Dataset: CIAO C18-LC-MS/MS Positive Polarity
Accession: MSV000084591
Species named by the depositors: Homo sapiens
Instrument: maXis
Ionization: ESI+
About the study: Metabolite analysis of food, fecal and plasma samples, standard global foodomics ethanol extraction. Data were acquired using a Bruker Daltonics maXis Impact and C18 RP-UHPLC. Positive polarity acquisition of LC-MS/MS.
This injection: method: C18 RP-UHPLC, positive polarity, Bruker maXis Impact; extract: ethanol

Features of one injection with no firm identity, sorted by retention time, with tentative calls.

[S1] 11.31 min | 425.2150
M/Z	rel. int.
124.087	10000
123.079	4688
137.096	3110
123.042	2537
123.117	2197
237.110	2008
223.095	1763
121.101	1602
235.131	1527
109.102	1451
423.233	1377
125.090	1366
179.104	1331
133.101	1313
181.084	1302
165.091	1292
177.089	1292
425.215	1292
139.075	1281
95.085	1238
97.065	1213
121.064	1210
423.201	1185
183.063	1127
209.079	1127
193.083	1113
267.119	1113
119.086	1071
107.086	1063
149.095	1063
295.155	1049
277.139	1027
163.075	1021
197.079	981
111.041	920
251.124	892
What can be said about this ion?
C20H34NaO8+; most likely C20H34O8 as [M+Na]+. No structure assigned. A better scan would help confirm this.
Annotated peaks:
425.215: precursor
295.155: C16H23O5+
267.119: C12H20NaO5+
235.131: C12H20NaO3+
223.095: C10H16NaO4+
183.063: C7H12NaO4+
179.104: C9H16NaO2+
177.089: C9H14NaO2+
165.091: C10H13O2+
163.075: C10H11O2+
149.095: C10H13O+
139.075: C8H11O2+
137.096: C9H13O+
133.101: C10H13+
123.117: C9H15+
121.101: C9H13+
119.086: C9H11+
111.041: C4H8NaO2+
109.102: C8H13+
107.086: C8H11+
97.065: C6H9O+
95.085: C7H11+

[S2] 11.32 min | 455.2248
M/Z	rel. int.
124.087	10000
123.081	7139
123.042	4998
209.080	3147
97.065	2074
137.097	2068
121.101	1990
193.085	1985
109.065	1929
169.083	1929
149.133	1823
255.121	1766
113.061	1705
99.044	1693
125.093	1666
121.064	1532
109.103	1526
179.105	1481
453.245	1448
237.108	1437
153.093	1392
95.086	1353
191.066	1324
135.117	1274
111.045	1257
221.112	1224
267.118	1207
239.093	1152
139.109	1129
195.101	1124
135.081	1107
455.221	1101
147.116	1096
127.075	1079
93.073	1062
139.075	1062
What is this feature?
Low-mass fragments fit 149.133 C11H17+, 135.117 C10H15+, 135.081 C9H11O+, 124.087 C6H10N3+, 121.101 C9H13+, 99.044 C5H7O2+, 97.065 C6H9O+, 95.086 C7H11+.

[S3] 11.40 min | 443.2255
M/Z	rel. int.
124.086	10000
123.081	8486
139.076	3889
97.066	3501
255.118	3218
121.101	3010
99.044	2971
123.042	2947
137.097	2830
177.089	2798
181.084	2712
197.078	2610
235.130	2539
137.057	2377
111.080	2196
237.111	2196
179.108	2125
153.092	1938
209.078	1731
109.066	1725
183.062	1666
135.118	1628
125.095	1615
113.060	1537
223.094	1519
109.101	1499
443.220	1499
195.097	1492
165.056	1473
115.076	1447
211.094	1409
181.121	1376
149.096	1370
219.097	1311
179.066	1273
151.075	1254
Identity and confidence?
Low-mass fragments fit 149.096 C10H13O+, 137.097 C9H13O+, 124.086 C6H10N3+, 121.101 C9H13+, 115.076 C6H11O2+, 113.060 C6H9O2+, 109.101 C8H13+.

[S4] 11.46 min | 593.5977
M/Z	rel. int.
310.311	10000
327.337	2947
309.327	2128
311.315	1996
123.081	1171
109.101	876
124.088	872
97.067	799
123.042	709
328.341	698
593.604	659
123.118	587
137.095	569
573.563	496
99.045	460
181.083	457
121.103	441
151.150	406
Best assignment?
[M+H]+ of C38H76N2O2; a weak lead is CCCCCCCCCCCCCCCCCC(=O)NCCNC(=O)CCCCCCCCCCCCCCCCC or something close to it.
Annotated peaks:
593.604: precursor
327.337: C20H43N2O+
310.311: C20H40NO+
309.327: C20H41N2+
123.118: C9H15+
109.101: C8H13+
99.045: C5H7O2+
Candidates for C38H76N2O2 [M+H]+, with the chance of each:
CCCCCCCCCCCCCCCCCC(=O)NCCNC(=O)CCCCCCCCCCCCCCCCC (0.67)
CC(C)CCCCCCCCCCCCCCC(=O)NCCNC(=O)CCCCCCCCCCCCCCC(C)C (0.09)
not listed (0.24)

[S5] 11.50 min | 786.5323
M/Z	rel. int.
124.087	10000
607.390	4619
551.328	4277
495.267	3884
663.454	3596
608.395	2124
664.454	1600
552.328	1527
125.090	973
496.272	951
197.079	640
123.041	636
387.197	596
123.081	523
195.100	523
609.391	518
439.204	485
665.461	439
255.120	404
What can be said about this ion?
Low-mass fragments fit 124.087 C6H10N3+.

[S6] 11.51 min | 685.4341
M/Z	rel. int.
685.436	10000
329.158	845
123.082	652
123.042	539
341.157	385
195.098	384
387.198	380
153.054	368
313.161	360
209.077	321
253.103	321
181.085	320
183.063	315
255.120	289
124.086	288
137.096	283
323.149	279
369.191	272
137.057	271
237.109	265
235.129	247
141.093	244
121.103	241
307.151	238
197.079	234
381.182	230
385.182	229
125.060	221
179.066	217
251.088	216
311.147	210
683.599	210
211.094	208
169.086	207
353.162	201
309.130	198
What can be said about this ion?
Tentative composition C42H63NaO4P+. This ion alone may not settle the call.

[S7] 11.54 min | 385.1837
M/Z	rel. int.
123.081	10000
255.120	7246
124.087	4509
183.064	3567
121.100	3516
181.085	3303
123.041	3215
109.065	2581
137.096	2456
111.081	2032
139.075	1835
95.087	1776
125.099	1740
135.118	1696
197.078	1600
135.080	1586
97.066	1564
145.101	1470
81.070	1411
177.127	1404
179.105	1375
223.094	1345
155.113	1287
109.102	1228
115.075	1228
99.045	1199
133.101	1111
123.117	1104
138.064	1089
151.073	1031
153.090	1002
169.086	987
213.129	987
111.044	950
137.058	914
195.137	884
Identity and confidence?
Low-mass fragments fit 145.101 C11H13+, 137.096 C9H13O+, 133.101 C10H13+, 123.117 C9H15+, 111.081 C7H11O+, 111.044 C6H7O2+, 99.045 C5H7O2+, 81.070 C6H9+.

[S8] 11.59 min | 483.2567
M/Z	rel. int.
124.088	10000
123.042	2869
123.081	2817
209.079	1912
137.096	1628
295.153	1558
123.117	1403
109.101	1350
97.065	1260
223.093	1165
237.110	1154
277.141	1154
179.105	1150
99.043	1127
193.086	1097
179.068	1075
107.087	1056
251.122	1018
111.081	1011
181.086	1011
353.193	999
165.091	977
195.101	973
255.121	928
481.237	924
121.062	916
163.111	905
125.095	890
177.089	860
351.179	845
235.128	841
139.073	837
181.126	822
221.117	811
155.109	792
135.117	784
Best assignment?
Low-mass fragments fit 135.117 C10H15+, 123.117 C9H15+, 111.081 C7H11O+, 109.101 C8H13+, 97.065 C6H9O+.

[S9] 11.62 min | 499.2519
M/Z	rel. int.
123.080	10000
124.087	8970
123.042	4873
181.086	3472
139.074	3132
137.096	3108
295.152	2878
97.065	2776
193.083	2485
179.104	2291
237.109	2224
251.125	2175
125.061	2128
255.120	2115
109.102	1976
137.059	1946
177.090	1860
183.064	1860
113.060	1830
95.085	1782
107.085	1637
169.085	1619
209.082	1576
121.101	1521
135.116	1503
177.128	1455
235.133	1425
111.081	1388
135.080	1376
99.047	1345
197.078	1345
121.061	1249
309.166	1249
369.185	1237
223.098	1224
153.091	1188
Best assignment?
Tentative composition C23H40NaO10+.
Annotated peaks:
295.152: C14H24NaO5+
251.125: C12H20NaO4+
235.133: C14H19O3+
193.083: C9H14NaO3+
183.064: C7H12NaO4+
179.104: C9H16NaO2+
177.128: C12H17O+
153.091: C9H13O2+
137.096: C9H13O+
135.080: C9H11O+
125.061: C7H9O2+
121.101: C9H13+
113.060: C6H9O2+
111.081: C7H11O+
109.102: C8H13+
107.085: C8H11+
97.065: C6H9O+
95.085: C7H11+

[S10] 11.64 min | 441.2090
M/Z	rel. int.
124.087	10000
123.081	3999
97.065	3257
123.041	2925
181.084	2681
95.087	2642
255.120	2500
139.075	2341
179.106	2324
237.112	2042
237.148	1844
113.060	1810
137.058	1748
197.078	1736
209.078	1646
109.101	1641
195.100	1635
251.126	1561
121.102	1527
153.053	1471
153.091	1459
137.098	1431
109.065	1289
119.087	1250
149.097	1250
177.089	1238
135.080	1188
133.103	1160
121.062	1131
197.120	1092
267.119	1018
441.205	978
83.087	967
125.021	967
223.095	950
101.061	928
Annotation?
Tentative formulas, best first: C20H34NaO9+, score 0.18. Low-mass fragments fit 124.087 C6H10N3+, 113.060 C6H9O2+, 109.101 C8H13+, 97.065 C6H9O+.

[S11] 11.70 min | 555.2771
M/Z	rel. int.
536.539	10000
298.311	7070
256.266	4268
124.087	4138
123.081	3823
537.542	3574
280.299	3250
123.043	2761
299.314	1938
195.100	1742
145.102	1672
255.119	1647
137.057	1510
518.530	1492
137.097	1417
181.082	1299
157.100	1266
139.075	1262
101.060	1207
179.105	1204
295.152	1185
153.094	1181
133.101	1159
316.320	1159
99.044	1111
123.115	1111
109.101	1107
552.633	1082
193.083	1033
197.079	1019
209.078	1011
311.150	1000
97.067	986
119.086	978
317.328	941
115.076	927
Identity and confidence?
Low-mass fragments fit 145.102 C11H13+, 137.097 C9H13O+, 133.101 C10H13+, 124.087 C6H10N3+, 119.086 C9H11+, 115.076 C6H11O2+, 109.101 C8H13+, 101.060 C5H9O2+, 99.044 C5H7O2+.

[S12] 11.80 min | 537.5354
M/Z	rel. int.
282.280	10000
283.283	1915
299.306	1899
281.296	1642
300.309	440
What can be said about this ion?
[M+H]+ of C34H68N2O2; a weak lead is N-[2-(hexadecanoylamino)ethyl]hexadecanamide, CCCCCCCCCCCCCCCC(=O)NCCNC(=O)CCCCCCCCCCCCCCC or something close to it.
Annotated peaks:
299.306: C18H39N2O+
282.280: C18H36NO+
281.296: C18H37N2+
Candidates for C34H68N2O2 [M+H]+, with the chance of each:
N-[2-(hexadecanoylamino)ethyl]hexadecanamide, CCCCCCCCCCCCCCCC(=O)NCCNC(=O)CCCCCCCCCCCCCCC (0.68)
not listed (0.32)

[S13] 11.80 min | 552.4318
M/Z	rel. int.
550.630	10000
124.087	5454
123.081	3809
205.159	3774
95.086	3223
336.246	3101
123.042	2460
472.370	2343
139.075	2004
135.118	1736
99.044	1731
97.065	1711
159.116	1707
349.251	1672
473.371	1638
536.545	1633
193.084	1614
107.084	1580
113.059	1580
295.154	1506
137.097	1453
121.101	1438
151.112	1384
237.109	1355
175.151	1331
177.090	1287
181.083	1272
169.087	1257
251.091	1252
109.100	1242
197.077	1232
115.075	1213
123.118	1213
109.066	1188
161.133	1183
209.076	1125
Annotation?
Low-mass fragments fit 161.133 C12H17+, 151.112 C10H15O+, 137.097 C9H13O+, 124.087 C6H10N3+, 123.118 C9H15+, 121.101 C9H13+, 97.065 C6H9O+, 95.086 C7H11+.

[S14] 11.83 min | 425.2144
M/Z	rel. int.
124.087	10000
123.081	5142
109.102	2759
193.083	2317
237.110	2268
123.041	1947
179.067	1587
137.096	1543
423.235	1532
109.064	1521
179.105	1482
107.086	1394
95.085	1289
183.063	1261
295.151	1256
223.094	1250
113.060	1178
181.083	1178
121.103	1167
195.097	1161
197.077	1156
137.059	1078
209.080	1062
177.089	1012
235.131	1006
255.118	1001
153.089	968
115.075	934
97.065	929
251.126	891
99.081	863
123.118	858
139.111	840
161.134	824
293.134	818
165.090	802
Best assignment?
C20H34NaO8+; most likely C20H34O8 as [M+Na]+. No structure assigned. A better scan would help confirm this.
Annotated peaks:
295.151: C14H24NaO5+
251.126: C12H20NaO4+
235.131: C12H20NaO3+
223.094: C10H16NaO4+
193.083: C9H14NaO3+
183.063: C7H12NaO4+
179.105: C9H16NaO2+
177.089: C9H14NaO2+
165.090: C10H13O2+
153.089: C7H14NaO2+
139.111: C9H15O+
137.096: C9H13O+
115.075: C6H11O2+
113.060: C6H9O2+
109.102: C8H13+
109.064: C7H9O+
107.086: C8H11+
99.081: C6H11O+
97.065: C6H9O+
95.085: C7H11+

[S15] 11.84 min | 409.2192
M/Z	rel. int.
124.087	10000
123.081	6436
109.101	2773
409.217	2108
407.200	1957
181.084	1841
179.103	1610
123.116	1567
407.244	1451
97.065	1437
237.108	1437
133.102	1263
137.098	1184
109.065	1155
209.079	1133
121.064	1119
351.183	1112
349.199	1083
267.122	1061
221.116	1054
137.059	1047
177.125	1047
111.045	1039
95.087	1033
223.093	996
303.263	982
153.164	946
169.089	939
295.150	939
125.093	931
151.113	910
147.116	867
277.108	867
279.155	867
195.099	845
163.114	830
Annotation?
Tentative composition C20H34NaO7+. The call may need more than this one scan.
Annotated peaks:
409.217: precursor
349.199: C18H30NaO5+
267.122: C14H19O5+
221.116: C11H18NaO3+
195.099: C9H16NaO3+
177.125: C10H18NaO+
153.164: C11H21+
151.113: C10H15O+
147.116: C11H15+
133.102: C10H13+
123.116: C9H15+
109.101: C8H13+
109.065: C7H9O+
97.065: C6H9O+

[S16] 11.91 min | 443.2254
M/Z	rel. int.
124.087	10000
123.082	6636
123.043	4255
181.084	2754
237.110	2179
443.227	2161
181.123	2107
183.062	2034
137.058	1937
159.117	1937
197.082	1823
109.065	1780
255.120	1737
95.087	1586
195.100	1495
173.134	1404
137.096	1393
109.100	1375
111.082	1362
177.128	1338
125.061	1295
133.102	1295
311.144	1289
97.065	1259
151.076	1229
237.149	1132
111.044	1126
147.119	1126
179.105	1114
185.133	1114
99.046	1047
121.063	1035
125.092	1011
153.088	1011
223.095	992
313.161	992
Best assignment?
Low-mass fragments fit 159.117 C12H15+, 137.096 C9H13O+, 109.065 C7H9O+, 97.065 C6H9O+.
